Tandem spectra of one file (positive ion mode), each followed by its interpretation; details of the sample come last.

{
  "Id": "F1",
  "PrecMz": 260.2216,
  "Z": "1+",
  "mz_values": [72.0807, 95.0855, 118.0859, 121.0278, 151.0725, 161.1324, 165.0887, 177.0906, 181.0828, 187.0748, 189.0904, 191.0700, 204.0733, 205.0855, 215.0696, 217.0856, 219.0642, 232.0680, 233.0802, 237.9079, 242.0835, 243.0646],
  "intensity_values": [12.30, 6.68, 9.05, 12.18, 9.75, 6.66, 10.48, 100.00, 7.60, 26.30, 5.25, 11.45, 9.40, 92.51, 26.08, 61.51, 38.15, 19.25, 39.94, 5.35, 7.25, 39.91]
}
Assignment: Fragments with one fitting formula: 118.0859 C5H12NO2+, 72.0807 C4H10N+. Observed at 2.5 min.

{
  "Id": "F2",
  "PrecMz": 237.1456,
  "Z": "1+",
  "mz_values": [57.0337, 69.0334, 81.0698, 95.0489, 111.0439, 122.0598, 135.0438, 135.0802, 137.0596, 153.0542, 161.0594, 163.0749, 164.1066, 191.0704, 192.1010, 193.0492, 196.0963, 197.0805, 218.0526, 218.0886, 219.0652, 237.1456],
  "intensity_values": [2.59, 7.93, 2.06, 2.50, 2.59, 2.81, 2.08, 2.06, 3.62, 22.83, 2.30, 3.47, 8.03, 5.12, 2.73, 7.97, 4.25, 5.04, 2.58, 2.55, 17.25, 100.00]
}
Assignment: Fragments with one fitting formula: 164.1066 C10H14NO+, 81.0698 C6H9+, 69.0334 C4H5O+, 57.0337 C3H5O+. Observed at 2.4 min.

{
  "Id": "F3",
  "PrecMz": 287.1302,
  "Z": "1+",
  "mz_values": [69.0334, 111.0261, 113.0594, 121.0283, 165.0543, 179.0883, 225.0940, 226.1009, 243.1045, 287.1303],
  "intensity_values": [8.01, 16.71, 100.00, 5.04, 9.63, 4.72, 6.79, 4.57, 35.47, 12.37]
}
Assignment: Candidate ion formulas, none certain: C14H23O4S+ 0.87. Assuming C14H23O4S+: peaks explained: 243.1045 C12H19O3S+, 225.0940 C12H17O2S+, 179.0883 C11H15S+, 165.0543 C9H9O3+, 121.0283 C7H5O2+, 113.0594 C6H9O2+, 111.0261 C6H7S+, 69.0334 C4H5O+. Observed at 2.0 min.

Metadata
Sample origin: Alternaria
Mass spectrometer: Q Exactive
Preparation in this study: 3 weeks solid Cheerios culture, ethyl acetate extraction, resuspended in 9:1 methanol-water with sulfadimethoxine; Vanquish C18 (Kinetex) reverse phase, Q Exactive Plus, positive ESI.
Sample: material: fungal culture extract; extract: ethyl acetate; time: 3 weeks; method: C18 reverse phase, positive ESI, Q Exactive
Study: Chemical and Genetic Fungal Diversity
Accession: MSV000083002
